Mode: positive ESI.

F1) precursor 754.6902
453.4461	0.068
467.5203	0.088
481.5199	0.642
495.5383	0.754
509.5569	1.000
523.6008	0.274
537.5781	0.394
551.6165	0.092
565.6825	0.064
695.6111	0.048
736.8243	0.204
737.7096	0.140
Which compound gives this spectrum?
Composition C46H92NO6+; not identified further. A better scan would help confirm this. Observed at 4151 s.

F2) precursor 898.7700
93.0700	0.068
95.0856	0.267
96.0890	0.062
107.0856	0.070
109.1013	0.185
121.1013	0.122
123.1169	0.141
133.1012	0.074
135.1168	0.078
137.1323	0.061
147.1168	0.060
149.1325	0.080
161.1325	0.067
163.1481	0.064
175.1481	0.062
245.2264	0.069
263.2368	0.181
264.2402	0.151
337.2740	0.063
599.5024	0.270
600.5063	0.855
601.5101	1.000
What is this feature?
Small ions: 163.1481 C12H19+, 161.1325 C12H17+, 149.1325 C11H17+, 147.1168 C11H15+, 137.1323 C10H17+, 135.1168 C10H15+, 133.1012 C10H13+, 123.1169 C9H15+, 121.1013 C9H13+, 109.1013 C8H13+, 107.0856 C8H11+, 95.0856 C7H11+, 93.0700 C7H9+. Formula: undetermined. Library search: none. Observed at 4158 s.

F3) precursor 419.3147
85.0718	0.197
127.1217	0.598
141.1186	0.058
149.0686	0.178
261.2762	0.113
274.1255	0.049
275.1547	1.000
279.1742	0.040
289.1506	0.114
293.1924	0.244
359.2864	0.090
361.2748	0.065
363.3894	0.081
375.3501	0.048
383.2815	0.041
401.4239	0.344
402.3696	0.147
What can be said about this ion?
Composition C26H43O4+; not identified further. A better scan would help confirm this. Some main peaks are unassigned, so the spectrum may be mixed. Observed at 4165 s.

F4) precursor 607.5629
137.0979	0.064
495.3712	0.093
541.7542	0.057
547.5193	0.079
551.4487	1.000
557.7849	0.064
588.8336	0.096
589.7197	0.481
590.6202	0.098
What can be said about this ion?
Composition C39H75O4+; not identified further. A better scan would help confirm this. Observed at 4172 s.

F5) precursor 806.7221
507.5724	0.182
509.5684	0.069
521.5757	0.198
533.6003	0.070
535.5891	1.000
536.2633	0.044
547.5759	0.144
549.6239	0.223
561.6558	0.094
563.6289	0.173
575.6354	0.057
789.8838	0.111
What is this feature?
Composition C50H96NO6+; not identified further. A better scan would help confirm this. Observed at 4161 s.

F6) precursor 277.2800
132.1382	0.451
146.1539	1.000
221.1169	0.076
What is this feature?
Formula: undetermined. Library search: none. Observed at 4175 s.

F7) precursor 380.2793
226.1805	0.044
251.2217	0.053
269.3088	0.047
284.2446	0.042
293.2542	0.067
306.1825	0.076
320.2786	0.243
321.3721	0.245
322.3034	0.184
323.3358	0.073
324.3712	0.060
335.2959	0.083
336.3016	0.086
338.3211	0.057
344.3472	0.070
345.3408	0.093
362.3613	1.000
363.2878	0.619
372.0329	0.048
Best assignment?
Tentative composition C22H38NO4+. Some main peaks are unassigned, so the spectrum may be mixed. Observed at 4160 s.

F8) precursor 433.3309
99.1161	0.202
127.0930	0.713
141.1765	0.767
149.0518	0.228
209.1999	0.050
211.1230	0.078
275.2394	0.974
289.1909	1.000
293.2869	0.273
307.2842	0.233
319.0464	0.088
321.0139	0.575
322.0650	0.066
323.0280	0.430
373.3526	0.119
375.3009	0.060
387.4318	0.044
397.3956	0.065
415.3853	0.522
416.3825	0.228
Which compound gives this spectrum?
Tentative composition C27H45O4+. Some main peaks are unassigned, so the spectrum may be mixed. Observed at 4136 s.

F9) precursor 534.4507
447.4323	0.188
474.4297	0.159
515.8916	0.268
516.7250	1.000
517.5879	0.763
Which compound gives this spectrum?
Tentative composition C33H60NO4+. Observed at 4155 s.

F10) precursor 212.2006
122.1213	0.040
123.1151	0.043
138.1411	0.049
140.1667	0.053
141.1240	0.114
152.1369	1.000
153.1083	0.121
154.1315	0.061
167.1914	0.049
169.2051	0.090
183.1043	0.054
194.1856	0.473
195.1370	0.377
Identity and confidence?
Tentative composition C13H26NO+. Some main peaks are unassigned, so the spectrum may be mixed. Observed at 4187 s.

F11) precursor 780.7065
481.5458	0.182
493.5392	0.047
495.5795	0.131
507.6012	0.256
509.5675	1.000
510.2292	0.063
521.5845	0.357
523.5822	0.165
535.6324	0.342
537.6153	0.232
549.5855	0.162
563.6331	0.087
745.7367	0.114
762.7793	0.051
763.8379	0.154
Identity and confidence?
Tentative composition C48H94NO6+. Observed at 4150 s.

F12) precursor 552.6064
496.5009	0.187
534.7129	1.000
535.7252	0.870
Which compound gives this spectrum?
Tentative composition C37H78NO+. Observed at 4184 s.

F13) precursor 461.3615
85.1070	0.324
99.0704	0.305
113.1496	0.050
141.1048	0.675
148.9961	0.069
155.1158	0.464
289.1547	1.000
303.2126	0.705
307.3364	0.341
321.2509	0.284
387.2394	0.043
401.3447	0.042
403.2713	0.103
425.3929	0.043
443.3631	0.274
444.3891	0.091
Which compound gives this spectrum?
Tentative composition C29H49O4+. A better scan would help confirm this. Some main peaks are unassigned, so the spectrum may be mixed. Observed at 4178 s.

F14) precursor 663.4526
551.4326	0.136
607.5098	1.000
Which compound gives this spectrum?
Composition C42H64O4P+; not identified further. A better scan would help confirm this. Some main peaks are unassigned, so the spectrum may be mixed. Observed at 4147 s.

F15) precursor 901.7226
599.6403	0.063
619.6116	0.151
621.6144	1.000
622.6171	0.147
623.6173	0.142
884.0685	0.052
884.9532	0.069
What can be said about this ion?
Tentative composition C57H98NaO6+. Observed at 4171 s.
Annotated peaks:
- 621.6144 C41H81O3+

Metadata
Organism: Mus musculus; MERS coronavirus
MS platform: LTQ Orbitrap Velos
Material: lung
Time: day 7
Dose: 5x10^4 pfu
Treatment: icMERS-CoV MA1 infection, 5x10^4 pfu
Strain: C57BL/6J-hDPP4
Method: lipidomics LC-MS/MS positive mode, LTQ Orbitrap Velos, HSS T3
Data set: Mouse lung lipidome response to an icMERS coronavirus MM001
